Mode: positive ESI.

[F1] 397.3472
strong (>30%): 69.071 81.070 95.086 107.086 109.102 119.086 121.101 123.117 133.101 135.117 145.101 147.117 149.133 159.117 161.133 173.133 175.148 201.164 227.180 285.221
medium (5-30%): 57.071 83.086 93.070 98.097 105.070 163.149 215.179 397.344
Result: By mass alone: 173.133 C13H17+, 163.149 C12H19+, 161.133 C12H17+, 159.117 C12H15+, 149.133 C11H17+, 147.117 C11H15+, 145.101 C11H13+, 135.117 C10H15+, 123.117 C9H15+, 119.086 C9H11+, 109.102 C8H13+, 107.086 C8H11+, 105.070 C8H9+, 98.097 C6H12N+, 95.086 C7H11+, 93.070 C7H9+, 83.086 C6H11+, 81.070 C6H9+, 69.071 C5H9+. Formula: undetermined. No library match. Retention time: 7.8 min.

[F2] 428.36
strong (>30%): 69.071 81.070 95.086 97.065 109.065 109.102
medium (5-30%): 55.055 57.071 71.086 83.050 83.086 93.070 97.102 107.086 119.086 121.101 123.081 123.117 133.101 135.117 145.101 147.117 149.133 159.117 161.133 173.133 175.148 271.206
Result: Ion formula probably C29H47O2+. The selected precursor is its M+1 isotope peak. (p = 0.81). Retention time: 7.8 min.

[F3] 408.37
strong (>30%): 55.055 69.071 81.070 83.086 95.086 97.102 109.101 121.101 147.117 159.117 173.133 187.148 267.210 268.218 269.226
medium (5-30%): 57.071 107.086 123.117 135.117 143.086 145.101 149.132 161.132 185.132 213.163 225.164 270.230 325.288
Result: Ion formula probably C30H47+. The selected precursor is its M+1 isotope peak. (p = 0.90). Retention time: 7.8 min.

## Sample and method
Organism or sample type: Euphorbiaceae
Mass spectrometer: Q-Exactive Plus
Preparation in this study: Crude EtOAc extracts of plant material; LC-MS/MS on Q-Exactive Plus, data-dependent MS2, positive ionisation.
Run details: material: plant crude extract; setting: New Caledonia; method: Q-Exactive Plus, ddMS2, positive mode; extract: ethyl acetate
Dataset: New Caledonian Euphorbiaceae part2
Repository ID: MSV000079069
